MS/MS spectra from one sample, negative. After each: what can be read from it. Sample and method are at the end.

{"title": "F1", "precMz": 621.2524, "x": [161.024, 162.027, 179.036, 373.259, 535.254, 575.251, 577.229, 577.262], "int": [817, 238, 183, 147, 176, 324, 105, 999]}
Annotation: Composition C31H41O13-; not identified further. Elutes at 4.3 min. CE 30.

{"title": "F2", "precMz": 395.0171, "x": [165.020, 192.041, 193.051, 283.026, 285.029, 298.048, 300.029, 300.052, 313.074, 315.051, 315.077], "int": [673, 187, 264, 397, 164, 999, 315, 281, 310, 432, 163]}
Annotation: Ranked ion formulas (unconfirmed): C12H13Cl2N4O7-, score 0.08. Precursor loses HPO3 to 315.051. Elutes at 4.6 min. CE 30.

{"title": "F3", "precMz": 503.1398, "x": [161.024, 281.065, 309.152], "int": [992, 999, 510], "label": ["C9H5O3-", "C13H13O7-", ""]}
Annotation: Ion formula probably C21H27O14-. Elutes at 2.7 min. CE 30.
Ranked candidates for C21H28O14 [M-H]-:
6-Caffeoylsucrose, O=C(C=Cc1ccc(O)c(O)c1)OCC1OC(OC2(CO)OC(CO)C(O)C2O)C(O)C(O)C1O 0.30
not listed 0.70

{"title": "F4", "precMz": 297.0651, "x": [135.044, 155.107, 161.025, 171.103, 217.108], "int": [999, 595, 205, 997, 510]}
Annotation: Precursor loses SO3 to 217.108. Low-mass fragments fit 171.103 C9H15O3-. Elutes at 3.7 min. CE 30.

{"title": "F5", "precMz": 665.2820, "x": [161.023, 277.785, 621.292], "int": [436, 91, 999], "label": ["C9H5O3-", "", "C32H45O12- (CO2 lost)"]}
Annotation: Ion formula probably C33H45O14-. Elutes at 4.6 min. CE 30.

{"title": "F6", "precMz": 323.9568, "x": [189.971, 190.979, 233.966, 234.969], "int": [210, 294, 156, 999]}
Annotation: Reads as inorganic or metal-containing ion. A better scan would help confirm this. Elutes at 2.9 min. CE 30.

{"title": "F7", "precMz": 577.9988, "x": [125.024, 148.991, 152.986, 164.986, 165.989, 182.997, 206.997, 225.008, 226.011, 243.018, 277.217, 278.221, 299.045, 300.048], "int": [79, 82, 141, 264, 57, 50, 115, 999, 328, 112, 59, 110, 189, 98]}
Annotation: Reads as multiply charged ion. Another ion of the same compound would help confirm this. The spectrum may be mixed. Elutes at 6.4 min. CE 30.

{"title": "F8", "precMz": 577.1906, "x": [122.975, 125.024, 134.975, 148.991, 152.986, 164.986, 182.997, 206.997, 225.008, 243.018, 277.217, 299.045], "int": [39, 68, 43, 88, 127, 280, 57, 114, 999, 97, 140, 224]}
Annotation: Ranked ion formulas (unconfirmed): C24H37N2O10S2-, score 0.08. The spectrum may be mixed. Elutes at 6.3 min. CE 30.

{"title": "F9", "precMz": 579.2106, "x": [133.030, 135.044, 161.024, 179.035, 203.038, 354.263, 399.210, 493.208, 535.221], "int": [68, 34, 999, 147, 31, 34, 43, 61, 464], "label": ["", "", "C9H5O3-", "C9H7O4-", "", "", "", "C25H33O10- (C3H2O3 lost)", ""]}
Annotation: Composition C28H35O13-; not identified further. A better scan would help confirm this. Elutes at 4.3 min. CE 30.

{"title": "F10", "precMz": 657.1702, "x": [249.528, 299.018, 331.047], "int": [138, 622, 999], "label": ["", "", "C16H11O8-"]}
Annotation: C28H33O18-; most likely C27H32O16 as [M+HCOO]-. No structure assigned. Another ion of the same compound would help confirm this. Elutes at 3.4 min. CE 30.

{"title": "F11", "precMz": 438.0746, "x": [201.018, 392.067], "int": [572, 999], "label": ["", "C18H15N3NaO4S- (CH2O2 lost)"]}
Annotation: Ion formula probably C19H17N3NaO6S-. Another ion of the same compound would help confirm this. Elutes at 2.3 min. CE 30.

{"title": "F12", "precMz": 591.2595, "x": [152.996, 223.001, 241.011], "int": [999, 846, 555], "label": ["C3H6O5P-", "C6H8O7P-", "C6H10O8P-"]}
Annotation: Ion formula probably C27H44O12P-. Elutes at 6.0 min. CE 30.

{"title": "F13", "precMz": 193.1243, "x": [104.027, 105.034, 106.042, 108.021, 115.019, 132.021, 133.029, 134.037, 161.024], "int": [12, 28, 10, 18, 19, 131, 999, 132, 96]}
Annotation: Ion formula probably C12H17O2-. Much of the strong signal is not assigned to this ion. The spectrum may be mixed. Elutes at 4.0 min. CE 30.

{"title": "F14", "precMz": 839.2057, "x": [305.071, 306.073, 307.065], "int": [999, 159, 189], "label": ["C8H17O12-", "", "C11H15O10-"]}
Annotation: Ion formula probably C34H44ClO22-. Another ion of the same compound would help confirm this. Elutes at 3.5 min. CE 30.

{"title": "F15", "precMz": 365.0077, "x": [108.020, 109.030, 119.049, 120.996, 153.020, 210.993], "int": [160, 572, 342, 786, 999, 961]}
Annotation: Low-mass fragments fit 109.030 C6H5O2-, 108.020 C4H2N3O-. Elutes at 1.8 min. CE 30.

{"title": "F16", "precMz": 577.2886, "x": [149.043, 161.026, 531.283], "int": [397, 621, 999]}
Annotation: Ion formula probably C27H45O13-. A better scan would help confirm this. Elutes at 4.8 min. CE 30.

{"title": "F17", "precMz": 375.0495, "x": [177.019, 179.033, 201.016], "int": [999, 159, 215], "label": ["C9H5O4- (C6H11ClO5 lost)", "", ""]}
Annotation: [M+Cl]- of C15H16O9; probably Esculin, O=c1ccc2cc(OC3OC(CO)C(O)C(O)C3O)c(O)cc2o1 or a near isomer. Another ion of the same compound would help confirm this. The spectrum may be mixed. Elutes at 2.2 min. CE 30.

{"title": "F18", "precMz": 409.0756, "x": [135.044, 157.027, 179.034, 201.015], "int": [685, 372, 999, 993], "label": ["C8H7O2-", "C8H6NaO2-", "C9H7O4-", ""]}
Annotation: [M-H+HCOONa]- of C15H18O9; probably Caffeic acid hexoside, O=C(C=Cc1ccc(O)c(O)c1)OC1OC(CO)C(O)C(O)C1O or a near isomer. Another ion of the same compound would help confirm this. Elutes at 3.4 min. CE 30.

{"title": "F19", "precMz": 353.0493, "x": [108.022, 111.045, 127.040, 134.037, 135.045, 152.011, 153.020, 161.026, 173.047, 179.034, 191.056], "int": [37, 26, 28, 52, 779, 42, 18, 79, 35, 360, 999], "label": ["", "", "", "", "C8H7O2-", "", "", "", "", "C9H7O4- (C4H7NaO6 lost)", "C7H11O6- (C6H3NaO4 lost)"]}
Annotation: [M-H+HCOONa]- of C12H14O8; a weak lead is O=C(O)c1cc(OC2OCC(O)C(O)C2O)ccc1O or something close to it. Another ion of the same compound would help confirm this. The spectrum may be mixed. Elutes at 1.7 min. CE 30.

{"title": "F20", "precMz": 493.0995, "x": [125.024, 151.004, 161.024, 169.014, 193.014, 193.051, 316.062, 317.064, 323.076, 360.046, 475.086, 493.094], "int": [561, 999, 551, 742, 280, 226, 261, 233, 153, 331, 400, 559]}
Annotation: Ranked ion formulas (unconfirmed): C26H21O8S-, score 0.10. Precursor loses C6H8O6 to 317.064. Elutes at 3.7 min. CE 30.

{"title": "F21", "precMz": 191.0555, "x": [109.032, 127.041], "int": [747, 999], "label": ["", "C6H7O3- (CH2O2 + H2O lost)"]}
Annotation: Ion formula probably C7H11O6-. Possibly formed in the source. Elutes at 3.8 min. CE 30.

{"title": "F22", "precMz": 295.1226, "x": [169.160, 215.165], "int": [259, 999], "label": ["C11H21O- (CH2O5S lost)", "C12H23O3- (SO3 lost)"]}
Annotation: Ion formula probably C12H23O6S-. A better scan would help confirm this. Elutes at 4.4 min. CE 30.

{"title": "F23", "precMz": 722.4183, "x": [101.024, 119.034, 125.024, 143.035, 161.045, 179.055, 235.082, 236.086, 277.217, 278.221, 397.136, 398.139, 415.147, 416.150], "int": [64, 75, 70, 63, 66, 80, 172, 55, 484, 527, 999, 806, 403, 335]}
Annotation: Low-mass fragments fit 101.024 C4H5O3-. The spectrum may be mixed. Elutes at 6.2 min. CE 30.

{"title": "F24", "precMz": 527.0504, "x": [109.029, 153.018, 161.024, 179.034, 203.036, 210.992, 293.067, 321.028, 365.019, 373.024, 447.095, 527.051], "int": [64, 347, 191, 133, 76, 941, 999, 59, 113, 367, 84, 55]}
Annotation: Ranked ion formulas (unconfirmed): C21H19O14S-, score 0.71. If right, neutral C21H20O14S, [M-H]-. Assuming C21H19O14S-: peaks explained: 373.024 C14H13O10S-, 365.019 C12H13O11S-, 321.028 C11H13O9S-, 293.067 C14H13O7-, 210.992 C5H7O7S-, 179.034 C9H7O4-, 161.024 C9H5O3-, 153.018 C7H5O4-, 109.029 C6H5O2-. Elutes at 4.0 min. CE 30.

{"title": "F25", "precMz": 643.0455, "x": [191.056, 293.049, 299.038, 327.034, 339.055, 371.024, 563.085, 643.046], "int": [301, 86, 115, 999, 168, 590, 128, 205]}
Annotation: Ranked ion formulas (unconfirmed): C25H23O16S2-, score 0.13. Precursor loses SO3 to 563.085. Elutes at 3.6 min. CE 30.

{"title": "F26", "precMz": 499.2480, "x": [135.045, 175.041, 179.035, 431.250, 461.256, 463.271], "int": [82, 53, 107, 181, 96, 999], "label": ["C8H7O2-", "", "C9H7O4-", "", "", "C26H39O7- (HCl lost)"]}
Annotation: Ion formula probably C26H40ClO7-. Another ion of the same compound would help confirm this. Elutes at 6.1 min. CE 30.

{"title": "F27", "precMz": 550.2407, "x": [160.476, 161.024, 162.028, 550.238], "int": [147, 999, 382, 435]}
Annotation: Ion formula probably C28H37O11-. The selected precursor is its M+1 isotope peak. Elutes at 4.7 min. CE 30.

{"title": "F28", "precMz": 665.2861, "x": [133.027, 161.025, 621.293], "int": [167, 479, 999], "label": ["", "", "C32H45O12- (CO2 lost)"]}
Annotation: C33H45O14-; most likely C33H46O14 as [M-H]-. No structure assigned. A better scan would help confirm this. Elutes at 4.7 min. CE 30.

{"title": "F29", "precMz": 575.2542, "x": [197.004, 225.006, 293.214, 299.043, 575.255], "int": [58, 138, 145, 112, 999], "label": ["", "", "C15H33O3S-", "C9H15O9S-", "precursor"]}
Annotation: Ion formula probably C27H43O11S-. A better scan would help confirm this. Elutes at 6.1 min. CE 30.

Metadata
Source: Ipomoea batatas
Mass spectrometer: Shimadzu LCMS-9030
Sample: material: leaves; extract: 80% methanol; method: reversed-phase C18, negative mode, Shimadzu LCMS-9030 qTOF; strain: Atacama; number: 2; chromatography: Reversed phase; Shim pack Velox C18 (100 x 2.1 mm, 2.7 um)
Dataset: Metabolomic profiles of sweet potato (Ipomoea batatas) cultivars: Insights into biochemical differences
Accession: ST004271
